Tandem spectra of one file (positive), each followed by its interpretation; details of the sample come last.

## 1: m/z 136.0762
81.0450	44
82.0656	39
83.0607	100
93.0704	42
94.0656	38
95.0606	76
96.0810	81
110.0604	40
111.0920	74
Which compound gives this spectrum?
Ion formula probably C8H10NO+. Some main peaks are unassigned, so the spectrum may be mixed. Elutes at 1.2 min.

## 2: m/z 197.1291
70.0655	21	C4H8N+
72.0812	83	C4H10N+
84.0811	11	C5H10N+
86.0967	100	C5H12N+
112.0760	8	C6H10NO+
115.0868	15	C5H11N2O+
124.0395	9	C6H6NO2+
128.9513	14
129.1027	71	C6H13N2O+
130.9668	19
139.0869	14	C7H11N2O+
148.9769	12
153.1028	22	C8H13N2O+
154.0867	13	C8H12NO2+
181.0846	8
181.0983	11	C9H13N2O2+
181.1338	13
182.0816	8
What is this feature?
Ion formula probably C10H17N2O2+. (p = 0.75). Elutes at 1.2 min.

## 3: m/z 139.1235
57.0498	1
70.0655	1	C4H8N+
83.0607	10	C4H7N2+
94.0655	2	C6H8N+
96.0810	1	C6H10N+
97.0402	2
97.0649	1
98.0601	2
109.0764	1	C6H9N2+
110.0840	3
111.0920	3	C6H11N2+
112.0755	1
124.0635	2
131.8246	1
139.1235	100	precursor
What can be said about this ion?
C8H15N2+; most likely C8H14N2 as [M+H]+. No structure assigned. (p = 0.75). Elutes at 1.2 min.
Structure candidates, most likely first: C4mim, CCCCn1cc[n+](C)c1 as [M]+, p=0.15; 5-(2-methylbutyl)-1H-imidazole, CCC(C)Cc1cnc[nH]1 as [M+H]+, p=0.04; not listed, p=0.81

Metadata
Source: Homo sapiens
MS platform: Q Exactive
Run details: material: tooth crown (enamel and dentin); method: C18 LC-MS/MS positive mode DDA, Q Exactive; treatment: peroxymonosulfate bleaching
Data set: phase 3 300 human teeth samples
Repository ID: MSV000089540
